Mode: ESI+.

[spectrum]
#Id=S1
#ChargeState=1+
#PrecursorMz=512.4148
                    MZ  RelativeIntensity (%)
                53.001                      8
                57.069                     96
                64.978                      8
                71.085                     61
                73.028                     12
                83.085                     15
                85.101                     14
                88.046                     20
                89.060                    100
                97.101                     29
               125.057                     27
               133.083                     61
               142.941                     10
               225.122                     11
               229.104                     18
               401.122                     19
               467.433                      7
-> Tentatively Dodecylheptaglycol, CCCCCCCCCCCCOCCOCCOCCOCCOCCOCCOCCO or a related isomer (C26H54O8, [M+NH4]+). Likely class: Organooxygen compounds. (p = 0.69). Eluted at 340 s.
Candidates for C26H54O8 [M+NH4]+, with the chance of each: Dodecylheptaglycol, CCCCCCCCCCCCOCCOCCOCCOCCOCCOCCOCCO: 0.69; other: 0.31
Annotated peaks: m/z 53.001 C3HO+; m/z 57.069 C4H9+; m/z 71.085 C5H11+; m/z 73.028 C3H5O2+; m/z 83.085 C6H11+; m/z 85.101 C6H13+; m/z 89.060 C4H9O2+; m/z 97.101 C7H13+

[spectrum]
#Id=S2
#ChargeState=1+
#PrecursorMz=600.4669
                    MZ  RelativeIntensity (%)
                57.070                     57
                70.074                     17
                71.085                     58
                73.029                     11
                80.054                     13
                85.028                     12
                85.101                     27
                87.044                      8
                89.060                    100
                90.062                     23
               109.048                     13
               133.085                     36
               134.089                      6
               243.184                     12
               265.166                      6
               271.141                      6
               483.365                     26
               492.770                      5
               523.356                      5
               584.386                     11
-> [M+NH4]+ of C30H62O10; probably Polidocanol, CCCCCCCCCCCCOCCOCCOCCOCCOCCOCCOCCOCCOCCO or a near isomer. Likely class: Organooxygen compounds. (p = 0.84). Eluted at 340 s.
Candidates for C30H62O10 [M+NH4]+, with the chance of each: Polidocanol, CCCCCCCCCCCCOCCOCCOCCOCCOCCOCCOCCOCCOCCO: 0.84; other: 0.16
Annotated peaks: m/z 57.070 C4H9+; m/z 71.085 C5H11+; m/z 73.029 C3H5O2+; m/z 85.028 C4H5O2+; m/z 85.101 C6H13+; m/z 87.044 C4H7O2+; m/z 89.060 C4H9O2+; m/z 483.365 C28H51O6+

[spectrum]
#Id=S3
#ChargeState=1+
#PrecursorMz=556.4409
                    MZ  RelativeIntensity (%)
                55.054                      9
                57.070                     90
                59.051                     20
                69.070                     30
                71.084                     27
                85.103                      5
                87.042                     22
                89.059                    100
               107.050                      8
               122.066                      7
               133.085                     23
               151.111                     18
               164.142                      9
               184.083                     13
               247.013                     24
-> [M+NH4]+ of C28H58O9; probably Octaethylene glycol monododecyl ether, CCCCCCCCCCCCOCCOCCOCCOCCOCCOCCOCCOCCO or a near isomer. (p = 0.74). Eluted at 341 s.
Candidates for C28H58O9 [M+NH4]+, with the chance of each: Octaethylene glycol monododecyl ether, CCCCCCCCCCCCOCCOCCOCCOCCOCCOCCOCCOCCO: 0.74; other: 0.26
Annotated peaks: m/z 55.054 C4H7+; m/z 57.070 C4H9+; m/z 69.070 C5H9+; m/z 89.059 C4H9O2+; m/z 133.085 C6H13O3+; m/z 151.111 C10H15O+; m/z 164.142 C11H18N+

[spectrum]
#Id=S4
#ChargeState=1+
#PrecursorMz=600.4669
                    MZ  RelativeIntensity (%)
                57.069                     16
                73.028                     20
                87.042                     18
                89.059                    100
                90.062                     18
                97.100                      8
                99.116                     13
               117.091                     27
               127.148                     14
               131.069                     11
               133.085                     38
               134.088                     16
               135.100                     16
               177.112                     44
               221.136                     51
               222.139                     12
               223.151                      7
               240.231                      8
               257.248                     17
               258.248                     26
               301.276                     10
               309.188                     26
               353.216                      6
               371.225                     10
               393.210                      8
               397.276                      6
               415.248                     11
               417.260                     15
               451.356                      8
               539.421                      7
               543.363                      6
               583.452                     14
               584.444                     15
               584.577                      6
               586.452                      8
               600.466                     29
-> Tentatively Polidocanol, CCCCCCCCCCCCOCCOCCOCCOCCOCCOCCOCCOCCOCCO or a related isomer (C30H62O10, [M+NH4]+). Eluted at 341 s.

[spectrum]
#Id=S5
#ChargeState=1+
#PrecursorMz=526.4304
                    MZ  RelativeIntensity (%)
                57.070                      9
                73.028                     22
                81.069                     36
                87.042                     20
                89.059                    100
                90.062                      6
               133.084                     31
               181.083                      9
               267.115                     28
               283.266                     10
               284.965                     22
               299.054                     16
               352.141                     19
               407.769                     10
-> Tentatively CCCCCCCCCCCCCOCCOCCOCCOCCOCCOCCOCCO or a related isomer (C27H56O8, [M+NH4]+). Likely class: Organooxygen compounds. This scan alone may not settle the call. (p = 0.64). Eluted at 342 s.
Candidates for C27H56O8 [M+NH4]+, with the chance of each: CCCCCCCCCCCCCOCCOCCOCCOCCOCCOCCOCCO: 0.64; CC(C)CCCCCCCCCCOCCOCCOCCOCCOCCOCCOCCO: 0.03; other: 0.33
Annotated peaks: m/z 57.070 C4H9+; m/z 73.028 C3H5O2+; m/z 81.069 C6H9+

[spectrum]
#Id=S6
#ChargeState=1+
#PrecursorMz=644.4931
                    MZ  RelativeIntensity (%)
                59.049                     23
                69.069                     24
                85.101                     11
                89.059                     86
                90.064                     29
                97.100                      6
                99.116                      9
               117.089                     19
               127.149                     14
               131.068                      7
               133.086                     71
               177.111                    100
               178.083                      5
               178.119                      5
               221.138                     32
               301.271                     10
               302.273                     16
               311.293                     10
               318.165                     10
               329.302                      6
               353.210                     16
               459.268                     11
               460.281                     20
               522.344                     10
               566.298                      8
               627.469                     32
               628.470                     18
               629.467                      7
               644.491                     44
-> [M+NH4]+ of C32H66O11; probably CCCCCCCCCCCCOCCOCCOCCOCCOCCOCCOCCOCCOCCOCCO or a near isomer. Likely class: Organooxygen compounds. (p = 0.71). Eluted at 342 s.
Candidates for C32H66O11 [M+NH4]+, with the chance of each: CCCCCCCCCCCCOCCOCCOCCOCCOCCOCCOCCOCCOCCOCCO: 0.71; other: 0.29
Annotated peaks: m/z 59.049 C3H7O+; m/z 85.101 C6H13+; m/z 97.100 C7H13+; m/z 133.086 C6H13O3+; m/z 177.111 C8H17O4+; m/z 221.138 C10H21O5+; m/z 311.293 C20H39O2+; m/z 627.469 C32H67O11+ (loss of NH3); m/z 644.491 C32H70NO11+ (precursor)

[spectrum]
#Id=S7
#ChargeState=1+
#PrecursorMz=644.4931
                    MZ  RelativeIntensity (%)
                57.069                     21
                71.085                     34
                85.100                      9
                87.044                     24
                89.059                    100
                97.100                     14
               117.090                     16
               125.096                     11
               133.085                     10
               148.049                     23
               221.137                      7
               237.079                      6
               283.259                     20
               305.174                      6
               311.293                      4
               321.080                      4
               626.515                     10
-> [M+NH4]+ of C32H66O11; probably CCCCCCCCCCCCOCCOCCOCCOCCOCCOCCOCCOCCOCCOCCO or a near isomer. (p = 0.72). Eluted at 342 s.
Candidates for C32H66O11 [M+NH4]+, with the chance of each: CCCCCCCCCCCCOCCOCCOCCOCCOCCOCCOCCOCCOCCOCCO: 0.72; other: 0.28
Annotated peaks: m/z 57.069 C4H9+; m/z 71.085 C5H11+; m/z 87.044 C4H7O2+; m/z 89.059 C4H9O2+; m/z 97.100 C7H13+; m/z 117.090 C6H13O2+; m/z 125.096 C8H13O+; m/z 305.174 C18H25O4+; m/z 311.293 C20H39O2+

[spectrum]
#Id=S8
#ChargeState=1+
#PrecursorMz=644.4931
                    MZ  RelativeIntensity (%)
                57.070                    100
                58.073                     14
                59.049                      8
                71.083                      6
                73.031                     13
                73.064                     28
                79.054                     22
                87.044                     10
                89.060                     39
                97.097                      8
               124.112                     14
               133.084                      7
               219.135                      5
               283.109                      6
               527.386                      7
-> Tentatively CCCCCCCCCCCCOCCOCCOCCOCCOCCOCCOCCOCCOCCOCCO or a related isomer (C32H66O11, [M+NH4]+). (p = 0.58). Eluted at 342 s.
Candidates for C32H66O11 [M+NH4]+, with the chance of each: CCCCCCCCCCCCOCCOCCOCCOCCOCCOCCOCCOCCOCCOCCO: 0.58; other: 0.42
Annotated peaks: m/z 57.070 C4H9+; m/z 59.049 C3H7O+; m/z 79.054 C6H7+; m/z 87.044 C4H7O2+; m/z 89.060 C4H9O2+

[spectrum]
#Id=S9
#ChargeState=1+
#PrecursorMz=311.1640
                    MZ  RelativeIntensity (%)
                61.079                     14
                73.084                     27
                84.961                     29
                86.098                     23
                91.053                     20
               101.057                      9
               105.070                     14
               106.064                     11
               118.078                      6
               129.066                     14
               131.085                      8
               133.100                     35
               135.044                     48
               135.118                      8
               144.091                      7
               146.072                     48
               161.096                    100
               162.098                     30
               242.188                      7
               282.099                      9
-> Fragments with one fitting formula: 133.100 C10H13+, 131.085 C10H11+, 105.070 C8H9+. No confident formula. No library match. Eluted at 343 s.

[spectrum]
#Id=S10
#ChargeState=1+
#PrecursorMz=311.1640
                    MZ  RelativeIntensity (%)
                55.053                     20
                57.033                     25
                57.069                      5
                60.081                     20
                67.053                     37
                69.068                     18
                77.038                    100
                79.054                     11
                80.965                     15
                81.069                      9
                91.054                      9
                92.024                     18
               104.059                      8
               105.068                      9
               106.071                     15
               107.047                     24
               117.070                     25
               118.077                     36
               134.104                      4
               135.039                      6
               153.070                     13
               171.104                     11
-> C20H23O3+; most likely C20H22O3 as [M+H]+. No structure assigned. (p = 0.83). Eluted at 343 s.
Candidates for C20H22O3 [M+H]+, with the chance of each: Avobenzone, COc1ccc(C(=O)CC(=O)c2ccc(C(C)(C)C)cc2)cc1: 0.44; [(1R,2S)-2-phenylcyclohexyl] (2R)-2-hydroxy-2-phenylacetate, O=C(OC1CCCCC1c1ccccc1)C(O)c1ccccc1: 0.04; other: 0.52
Annotated peaks: m/z 57.033 C3H5O+; m/z 57.069 C4H9+; m/z 77.038 C6H5+; m/z 79.054 C6H7+; m/z 81.069 C6H9+; m/z 91.054 C7H7+; m/z 117.070 C9H9+; m/z 118.077 C9H10+•; m/z 153.070 C12H9+

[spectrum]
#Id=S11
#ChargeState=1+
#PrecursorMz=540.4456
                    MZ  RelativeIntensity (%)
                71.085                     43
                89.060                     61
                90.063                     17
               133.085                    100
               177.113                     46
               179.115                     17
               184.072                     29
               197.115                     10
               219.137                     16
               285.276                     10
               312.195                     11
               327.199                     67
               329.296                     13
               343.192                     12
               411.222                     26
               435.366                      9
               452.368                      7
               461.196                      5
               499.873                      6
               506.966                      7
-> C28H62NO8+; most likely C28H58O8 as [M+NH4]+. No structure assigned. (p = 0.81). Eluted at 343 s.
Candidates for C28H58O8 [M+NH4]+, with the chance of each: CCCCCCCCCCCCCCOCCOCCOCCOCCOCCOCCOCCO: 0.36; CCCCCCCCCCCCC(C)OCCOCCOCCOCCOCCOCCOCCO (in silico): 0.05; other: 0.59
Annotated peaks: m/z 71.085 C5H11+; m/z 184.072 C9H12O4+•; m/z 219.137 C14H19O2+; m/z 327.199 C14H31O8+; m/z 435.366 C24H51O6+

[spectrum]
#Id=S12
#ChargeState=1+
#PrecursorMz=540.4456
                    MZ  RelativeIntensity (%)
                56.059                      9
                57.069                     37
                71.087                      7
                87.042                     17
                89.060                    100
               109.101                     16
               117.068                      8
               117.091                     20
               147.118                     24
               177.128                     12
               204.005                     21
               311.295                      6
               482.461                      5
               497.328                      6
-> Tentatively CCCCCCCCCCCCCCOCCOCCOCCOCCOCCOCCOCCO or a related isomer (C28H58O8, [M+NH4]+). Likely class: Organooxygen compounds. This scan alone may not settle the call. (p = 0.50). Eluted at 343 s.
Candidates for C28H58O8 [M+NH4]+, with the chance of each: CCCCCCCCCCCCCCOCCOCCOCCOCCOCCOCCOCCO: 0.30; other: 0.70
Annotated peaks: m/z 57.069 C4H9+; m/z 109.101 C8H13+; m/z 117.091 C6H13O2+; m/z 147.118 C11H15+

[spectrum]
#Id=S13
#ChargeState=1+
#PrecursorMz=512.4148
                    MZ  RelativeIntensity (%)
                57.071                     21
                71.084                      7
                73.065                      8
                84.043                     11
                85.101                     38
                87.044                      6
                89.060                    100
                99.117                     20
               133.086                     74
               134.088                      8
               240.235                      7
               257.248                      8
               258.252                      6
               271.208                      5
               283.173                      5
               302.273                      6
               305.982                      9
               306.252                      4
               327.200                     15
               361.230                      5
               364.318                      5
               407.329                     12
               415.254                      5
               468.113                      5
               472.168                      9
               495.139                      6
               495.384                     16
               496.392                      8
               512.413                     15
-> Tentatively Dodecylheptaglycol, CCCCCCCCCCCCOCCOCCOCCOCCOCCOCCOCCO or a related isomer (C26H54O8, [M+NH4]+). Likely class: Organooxygen compounds. (p = 0.60). Eluted at 344 s.
Candidates for C26H54O8 [M+NH4]+, with the chance of each: Dodecylheptaglycol, CCCCCCCCCCCCOCCOCCOCCOCCOCCOCCOCCO: 0.60; other: 0.40
Annotated peaks: m/z 57.071 C4H9+; m/z 73.065 C4H9O+; m/z 85.101 C6H13+; m/z 87.044 C4H7O2+; m/z 89.060 C4H9O2+; m/z 99.117 C7H15+; m/z 133.086 C6H13O3+; m/z 257.248 C16H33O2+; m/z 327.200 C14H31O8+; m/z 512.413 C26H58NO8+ (precursor)

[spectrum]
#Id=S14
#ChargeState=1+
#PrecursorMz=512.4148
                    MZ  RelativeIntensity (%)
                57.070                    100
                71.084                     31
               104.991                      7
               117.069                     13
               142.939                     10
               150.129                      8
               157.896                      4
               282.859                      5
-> C26H58NO8+; most likely C26H54O8 as [M+NH4]+. No structure assigned. This scan alone may not settle the call. (p = 0.73). Eluted at 344 s.
Candidates for C26H54O8 [M+NH4]+, with the chance of each: Dodecylheptaglycol, CCCCCCCCCCCCOCCOCCOCCOCCOCCOCCOCCO: 0.31; CCCCCCCOCCOCCOCCOCCOCCOCCOCCOCCCCC: 0.08; CCCCCCOCCOCCOCCOCCOCCOCCOCCOCCCCCC: 0.04; other: 0.57
Annotated peaks: m/z 57.070 C4H9+; m/z 117.069 C9H9+

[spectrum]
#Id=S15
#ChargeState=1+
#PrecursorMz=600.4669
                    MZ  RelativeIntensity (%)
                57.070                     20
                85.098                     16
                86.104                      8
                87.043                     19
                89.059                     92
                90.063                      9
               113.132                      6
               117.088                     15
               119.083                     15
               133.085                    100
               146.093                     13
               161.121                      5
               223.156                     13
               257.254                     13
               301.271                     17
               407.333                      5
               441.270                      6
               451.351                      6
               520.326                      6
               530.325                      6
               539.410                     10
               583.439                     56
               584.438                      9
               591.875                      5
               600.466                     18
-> Tentatively Polidocanol, CCCCCCCCCCCCOCCOCCOCCOCCOCCOCCOCCOCCOCCO or a related isomer (C30H62O10, [M+NH4]+). Likely class: Organooxygen compounds. (p = 0.62). Eluted at 344 s.
Candidates for C30H62O10 [M+NH4]+, with the chance of each: Polidocanol, CCCCCCCCCCCCOCCOCCOCCOCCOCCOCCOCCOCCOCCO: 0.62; other: 0.38
Annotated peaks: m/z 57.070 C4H9+; m/z 89.059 C4H9O2+; m/z 113.132 C8H17+; m/z 133.085 C6H13O3+; m/z 223.156 C13H21NO2+•; m/z 583.439 C30H63O10+ (loss of NH3); m/z 584.438 C29H62NO10+ (loss of CH4); m/z 600.466 C30H66NO10+ (precursor)

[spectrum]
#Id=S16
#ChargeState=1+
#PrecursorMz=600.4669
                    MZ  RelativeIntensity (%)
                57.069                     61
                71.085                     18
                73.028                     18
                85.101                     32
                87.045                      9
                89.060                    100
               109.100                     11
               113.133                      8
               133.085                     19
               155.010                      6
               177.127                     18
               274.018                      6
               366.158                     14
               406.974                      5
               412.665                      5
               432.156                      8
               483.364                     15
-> [M+NH4]+ of C30H62O10; probably Polidocanol, CCCCCCCCCCCCOCCOCCOCCOCCOCCOCCOCCOCCOCCO or a near isomer. Likely class: Organooxygen compounds. (p = 0.85). Eluted at 345 s.
Candidates for C30H62O10 [M+NH4]+, with the chance of each: Polidocanol, CCCCCCCCCCCCOCCOCCOCCOCCOCCOCCOCCOCCOCCO: 0.85; other: 0.15
Annotated peaks: m/z 57.069 C4H9+; m/z 71.085 C5H11+; m/z 73.028 C3H5O2+; m/z 85.101 C6H13+; m/z 87.045 C4H7O2+; m/z 89.060 C4H9O2+; m/z 113.133 C8H17+; m/z 133.085 C6H13O3+; m/z 177.127 C12H17O+

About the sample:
Acquired on: 6545 Q-TOF LC/MS
Study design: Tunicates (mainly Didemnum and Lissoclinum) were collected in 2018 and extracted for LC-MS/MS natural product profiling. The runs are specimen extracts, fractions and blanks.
Sample metadata: run type: blank; method: Agilent 6545 Q-TOF LC/MS
Dataset: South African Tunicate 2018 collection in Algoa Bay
